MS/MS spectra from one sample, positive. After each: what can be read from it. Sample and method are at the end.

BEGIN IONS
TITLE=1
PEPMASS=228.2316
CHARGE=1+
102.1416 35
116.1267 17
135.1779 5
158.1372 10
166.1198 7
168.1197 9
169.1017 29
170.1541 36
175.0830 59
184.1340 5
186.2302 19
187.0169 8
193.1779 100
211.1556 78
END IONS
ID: Ion formula probably C14H30NO+. Much of the strong signal is not assigned to this ion. Retention time: 666 s.

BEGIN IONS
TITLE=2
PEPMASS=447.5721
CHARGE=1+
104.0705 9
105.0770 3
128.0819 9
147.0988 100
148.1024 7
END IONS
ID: Low-mass fragments fit 128.0819 C5H10N3O+, 104.0705 C4H10NO2+. Formula: undetermined. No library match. Retention time: 704 s.

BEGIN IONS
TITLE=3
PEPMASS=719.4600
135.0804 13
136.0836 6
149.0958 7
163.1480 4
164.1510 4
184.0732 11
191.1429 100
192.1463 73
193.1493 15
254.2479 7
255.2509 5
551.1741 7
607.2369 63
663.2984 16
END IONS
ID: Low-mass fragments fit 149.0958 C10H13O+, 135.0804 C9H11O+. Formula: undetermined. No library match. Retention time: 646 s.

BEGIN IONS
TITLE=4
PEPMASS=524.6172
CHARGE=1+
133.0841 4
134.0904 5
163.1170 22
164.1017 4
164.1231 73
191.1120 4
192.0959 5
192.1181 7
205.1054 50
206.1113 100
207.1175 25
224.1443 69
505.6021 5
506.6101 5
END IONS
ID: Reads as inorganic or metal-containing ion. A better scan would help confirm this. Estimated probability 0.77. Retention time: 712 s.

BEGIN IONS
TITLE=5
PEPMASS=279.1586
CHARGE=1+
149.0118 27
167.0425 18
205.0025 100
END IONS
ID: The ion is C16H23O4+. A better scan would help confirm this. Much of the strong signal is not assigned to this ion. Retention time: 704 s.

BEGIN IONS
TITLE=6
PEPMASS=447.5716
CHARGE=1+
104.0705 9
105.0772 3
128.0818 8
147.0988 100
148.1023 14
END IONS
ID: Low-mass fragments fit 128.0818 C5H10N3O+, 104.0705 C4H10NO2+. Formula: undetermined. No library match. Retention time: 715 s.

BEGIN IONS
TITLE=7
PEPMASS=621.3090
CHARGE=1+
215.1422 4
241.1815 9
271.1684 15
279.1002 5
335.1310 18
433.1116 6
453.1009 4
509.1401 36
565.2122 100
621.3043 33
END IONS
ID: The ion is C33H51O7P2+. A better scan would help confirm this. Much of the strong signal is not assigned to this ion. Retention time: 746 s.

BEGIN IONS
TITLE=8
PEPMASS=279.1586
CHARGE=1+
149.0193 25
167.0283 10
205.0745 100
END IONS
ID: Ion formula probably C16H23O4+. Much of the strong signal is not assigned to this ion. Retention time: 682 s.

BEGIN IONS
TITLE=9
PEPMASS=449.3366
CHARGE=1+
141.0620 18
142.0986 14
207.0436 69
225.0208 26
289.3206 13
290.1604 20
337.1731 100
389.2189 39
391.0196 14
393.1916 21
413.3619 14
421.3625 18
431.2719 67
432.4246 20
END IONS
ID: Ion formula probably C26H45N2O4+. A better scan would help confirm this. Much of the strong signal is not assigned to this ion. Retention time: 692 s.

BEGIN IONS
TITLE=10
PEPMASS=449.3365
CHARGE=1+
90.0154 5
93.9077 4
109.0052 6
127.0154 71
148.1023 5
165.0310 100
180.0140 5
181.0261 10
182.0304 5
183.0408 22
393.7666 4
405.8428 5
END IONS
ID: Ion formula probably C26H45N2O4+. A better scan would help confirm this. Retention time: 680 s.

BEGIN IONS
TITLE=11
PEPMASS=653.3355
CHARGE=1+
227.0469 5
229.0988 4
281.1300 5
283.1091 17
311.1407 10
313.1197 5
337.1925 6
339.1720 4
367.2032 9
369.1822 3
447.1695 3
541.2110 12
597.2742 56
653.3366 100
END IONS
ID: Neutral losses: C4H8 to 597.2742. Tentative formulas, best first: C34H55O8P2+, score 0.78. If right, neutral C34H54O8P2, [M+H]+. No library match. Retention time: 717 s.

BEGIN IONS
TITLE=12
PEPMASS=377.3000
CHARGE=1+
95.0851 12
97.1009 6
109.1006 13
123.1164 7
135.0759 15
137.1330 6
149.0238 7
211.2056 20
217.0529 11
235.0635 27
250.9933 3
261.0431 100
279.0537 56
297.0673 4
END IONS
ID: Low-mass fragments fit 123.1164 C9H15+, 109.1006 C8H13+, 97.1009 C7H13+, 95.0851 C7H11+. Formula: undetermined. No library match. Retention time: 618 s.

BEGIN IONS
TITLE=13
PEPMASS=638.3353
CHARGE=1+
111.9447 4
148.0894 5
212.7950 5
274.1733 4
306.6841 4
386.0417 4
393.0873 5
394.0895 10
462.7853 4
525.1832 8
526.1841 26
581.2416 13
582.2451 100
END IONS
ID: The ion is C33H54NO7P2+. Another ion of the same compound would help confirm this. Much of the strong signal is not assigned to this ion. Retention time: 728 s.

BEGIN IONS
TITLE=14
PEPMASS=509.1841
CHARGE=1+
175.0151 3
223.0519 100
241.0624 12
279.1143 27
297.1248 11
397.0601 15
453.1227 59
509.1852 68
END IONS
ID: Reads as metal adduct ion. Estimated probability 0.66. Retention time: 743 s.

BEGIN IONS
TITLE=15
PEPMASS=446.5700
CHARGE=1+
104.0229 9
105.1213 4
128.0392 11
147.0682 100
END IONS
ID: Reads as siloxane background ion. A better scan would help confirm this. Estimated probability 0.92. Retention time: 705 s.

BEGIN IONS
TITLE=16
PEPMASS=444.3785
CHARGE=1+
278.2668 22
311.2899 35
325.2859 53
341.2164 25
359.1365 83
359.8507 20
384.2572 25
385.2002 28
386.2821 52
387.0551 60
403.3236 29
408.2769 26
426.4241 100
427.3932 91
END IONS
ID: Reads as siloxane background ion. A better scan would help confirm this. Estimated probability 0.93. Retention time: 617 s.

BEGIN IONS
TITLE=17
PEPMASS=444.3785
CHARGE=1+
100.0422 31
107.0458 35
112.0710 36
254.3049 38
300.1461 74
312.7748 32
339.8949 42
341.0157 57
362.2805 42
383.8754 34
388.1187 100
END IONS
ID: Reads as siloxane background ion. A better scan would help confirm this. Estimated probability 0.93. Retention time: 616 s.

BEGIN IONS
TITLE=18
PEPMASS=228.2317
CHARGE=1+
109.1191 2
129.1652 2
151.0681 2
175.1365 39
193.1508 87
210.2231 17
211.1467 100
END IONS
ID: Ion formula probably C14H30NO+. A better scan would help confirm this. Much of the strong signal is not assigned to this ion. Retention time: 625 s.

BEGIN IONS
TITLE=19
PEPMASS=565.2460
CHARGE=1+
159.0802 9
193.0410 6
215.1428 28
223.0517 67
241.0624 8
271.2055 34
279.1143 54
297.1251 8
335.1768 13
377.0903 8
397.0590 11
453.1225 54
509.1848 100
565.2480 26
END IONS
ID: Neutral losses: C4H8 to 509.1848. Ion formula probably C29H43O7P2+. Estimated probability 0.58. Retention time: 738 s.

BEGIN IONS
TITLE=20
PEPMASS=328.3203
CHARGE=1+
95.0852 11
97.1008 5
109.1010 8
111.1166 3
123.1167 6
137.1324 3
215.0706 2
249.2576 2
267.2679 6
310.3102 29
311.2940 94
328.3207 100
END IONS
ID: Neutral losses: NH3 to 311.2940, H2O to 310.3102. [M+H]+ of C20H41NO2; probably NAE 18:0, CCCCCCCCCCCCCCCCCC(=O)NCCO or a near isomer. Likely class: Organonitrogen compounds. Estimated probability 0.70. Retention time: 648 s.
Candidates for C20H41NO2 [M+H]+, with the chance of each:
- NAE 18:0, CCCCCCCCCCCCCCCCCC(=O)NCCO: 0.70
- none of these: 0.30

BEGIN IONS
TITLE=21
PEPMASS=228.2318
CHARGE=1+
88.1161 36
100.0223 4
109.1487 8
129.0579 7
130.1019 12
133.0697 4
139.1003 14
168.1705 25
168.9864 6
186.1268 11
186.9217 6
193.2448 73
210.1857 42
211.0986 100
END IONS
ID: Ion formula probably C14H30NO+. A better scan would help confirm this. Much of the strong signal is not assigned to this ion. Retention time: 646 s.

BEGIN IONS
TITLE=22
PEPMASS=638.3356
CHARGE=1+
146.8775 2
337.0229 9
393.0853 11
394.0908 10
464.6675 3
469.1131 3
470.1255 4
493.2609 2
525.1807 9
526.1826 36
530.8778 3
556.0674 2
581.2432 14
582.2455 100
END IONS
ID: The ion is C33H54NO7P2+. Another ion of the same compound would help confirm this. Much of the strong signal is not assigned to this ion. Retention time: 746 s.

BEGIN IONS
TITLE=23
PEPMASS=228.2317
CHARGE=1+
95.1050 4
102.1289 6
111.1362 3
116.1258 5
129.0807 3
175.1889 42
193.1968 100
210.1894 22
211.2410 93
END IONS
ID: Ion formula probably C14H30NO+. A better scan would help confirm this. Much of the strong signal is not assigned to this ion. Retention time: 613 s.

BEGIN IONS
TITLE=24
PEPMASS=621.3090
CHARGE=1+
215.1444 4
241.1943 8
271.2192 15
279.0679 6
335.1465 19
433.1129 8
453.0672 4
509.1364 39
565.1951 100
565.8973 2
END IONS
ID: The ion is C33H51O7P2+. A better scan would help confirm this. Much of the strong signal is not assigned to this ion. Retention time: 728 s.

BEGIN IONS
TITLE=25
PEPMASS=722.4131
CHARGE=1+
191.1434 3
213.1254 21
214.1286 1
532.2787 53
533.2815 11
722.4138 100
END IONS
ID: Fragment formulas: 213.1254 C13H18NaO+, 191.1434 C13H19O+. Tentatively Antioxidant TH-1790, Cc1cc(C(C)(C)C)c(O)c(C)c1Cn1c(=O)n(Cc2c(C)cc(C(C)(C)C)c(O)c2C)c(=O)n(Cc2c(C)cc(C(C)(C)C)c(O)c2C)c1=O (C42H57N3O6, [M+Na]+). Likely class: Benzene and substituted derivatives. Estimated probability 0.56. Retention time: 643 s.
Candidates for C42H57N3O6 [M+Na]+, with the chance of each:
- Antioxidant TH-1790, Cc1cc(C(C)(C)C)c(O)c(C)c1Cn1c(=O)n(Cc2c(C)cc(C(C)(C)C)c(O)c2C)c(=O)n(Cc2c(C)cc(C(C)(C)C)c(O)c2C)c1=O: 0.56
- CCc1cc(Cn2c(=O)n(Cc3cc(CC)c(O)c(C(C)(C)C)c3)c(=O)n(Cc3cc(CC)c(O)c(C(C)(C)C)c3)c2=O)cc(C(C)(C)C)c1O: 0.04
- CC(C)c1cc(Cn2c(=O)n(Cc3cc(C(C)C)c(O)c(C(C)C)c3)c(=O)n(Cc3cc(C(C)C)c(O)c(C(C)C)c3)c2=O)cc(C(C)C)c1O: 0.04
- none of these: 0.36

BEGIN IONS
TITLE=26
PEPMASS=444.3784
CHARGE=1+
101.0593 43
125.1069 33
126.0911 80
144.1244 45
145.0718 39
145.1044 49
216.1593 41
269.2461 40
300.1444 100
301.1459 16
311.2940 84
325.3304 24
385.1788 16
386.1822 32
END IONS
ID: Reads as siloxane background ion. A better scan would help confirm this. Estimated probability 0.93. Retention time: 631 s.

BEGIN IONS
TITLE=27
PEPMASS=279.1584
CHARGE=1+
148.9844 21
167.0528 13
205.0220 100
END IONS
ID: Ion formula probably C16H23O4+. Much of the strong signal is not assigned to this ion. Retention time: 715 s.

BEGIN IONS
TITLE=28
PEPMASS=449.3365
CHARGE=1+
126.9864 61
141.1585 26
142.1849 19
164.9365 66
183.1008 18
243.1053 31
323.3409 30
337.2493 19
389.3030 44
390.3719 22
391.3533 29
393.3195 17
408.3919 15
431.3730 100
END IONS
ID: Ion formula probably C26H45N2O4+. A better scan would help confirm this. Retention time: 681 s.

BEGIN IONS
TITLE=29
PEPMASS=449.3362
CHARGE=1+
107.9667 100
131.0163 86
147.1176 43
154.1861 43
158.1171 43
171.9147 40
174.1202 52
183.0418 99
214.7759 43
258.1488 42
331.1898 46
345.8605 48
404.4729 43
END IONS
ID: Ion formula probably C26H45N2O4+. A better scan would help confirm this. Retention time: 671 s.

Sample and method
Mass spectrometer: LTQ Velos ETD
Run type: pooled QC
Method: LC-MS/MS lipidomics, positive mode
Title: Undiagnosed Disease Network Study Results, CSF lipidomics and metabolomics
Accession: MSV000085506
